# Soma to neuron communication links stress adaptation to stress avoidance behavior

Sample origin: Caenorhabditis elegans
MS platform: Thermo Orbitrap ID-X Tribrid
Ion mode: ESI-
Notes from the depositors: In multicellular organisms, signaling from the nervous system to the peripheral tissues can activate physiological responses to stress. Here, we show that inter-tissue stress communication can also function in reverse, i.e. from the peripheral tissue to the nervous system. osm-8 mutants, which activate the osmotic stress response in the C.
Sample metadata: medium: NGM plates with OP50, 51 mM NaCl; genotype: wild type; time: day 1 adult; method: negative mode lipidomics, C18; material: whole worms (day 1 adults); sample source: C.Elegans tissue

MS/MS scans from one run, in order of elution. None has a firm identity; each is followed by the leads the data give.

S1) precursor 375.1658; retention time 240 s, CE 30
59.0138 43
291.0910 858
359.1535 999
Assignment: Tentative composition C17H27O9-. A better scan would help confirm this. Much of the strong signal is not assigned to this ion. The spectrum may be mixed.

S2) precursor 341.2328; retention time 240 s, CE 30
59.0138 277 C2H3O2-
75.0086 999 C2H3O3-
281.2513 110
283.2646 430
338.3413 102
341.2319 268 C19H33O5- precursor
Assignment: Tentative composition C19H33O5-. Estimated probability 0.53. The spectrum may be mixed.

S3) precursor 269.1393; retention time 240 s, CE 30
129.0563 924 C6H9O3-
163.0759 999 C10H11O2-
Assignment: The ion is C14H21O5-. A better scan would help confirm this. Estimated probability 0.96. The spectrum may be mixed.

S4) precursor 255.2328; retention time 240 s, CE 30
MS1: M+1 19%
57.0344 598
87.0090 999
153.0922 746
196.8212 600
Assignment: Tentative composition C16H31O2-. Possibly formed in the source. Much of the strong signal is not assigned to this ion.

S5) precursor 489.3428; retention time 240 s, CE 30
59.0139 999 C2H3O2-
79.0785 147
157.8710 170
290.9768 147
307.3760 147
Assignment: Tentative composition C26H49O8-. A better scan would help confirm this. Estimated probability 0.78. The spectrum may be mixed.

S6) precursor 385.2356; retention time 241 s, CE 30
59.0138 999 C2H3O2-
60.0172 47
303.2332 971 C20H31O2- (C4H2O2 lost)
303.2751 71
385.2385 70 C24H33O4- precursor
Assignment: Tentative composition C24H33O4-. Estimated probability 0.71. The spectrum may be mixed.

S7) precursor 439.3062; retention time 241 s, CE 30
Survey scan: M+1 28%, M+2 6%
59.0138 999 C2H3O2-
225.0085 134
Assignment: Tentative composition C25H43O6-. Estimated probability 0.72.

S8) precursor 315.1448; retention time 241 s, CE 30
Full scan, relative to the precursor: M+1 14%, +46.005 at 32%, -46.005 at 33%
59.0138 999 C2H3O2-
87.0091 447 C3H3O3-
91.0220 454
255.2326 504
315.1447 454 C15H23O7- precursor
Assignment: Tentative composition C15H23O7-. This ion alone may not settle the call. Estimated probability 0.89.
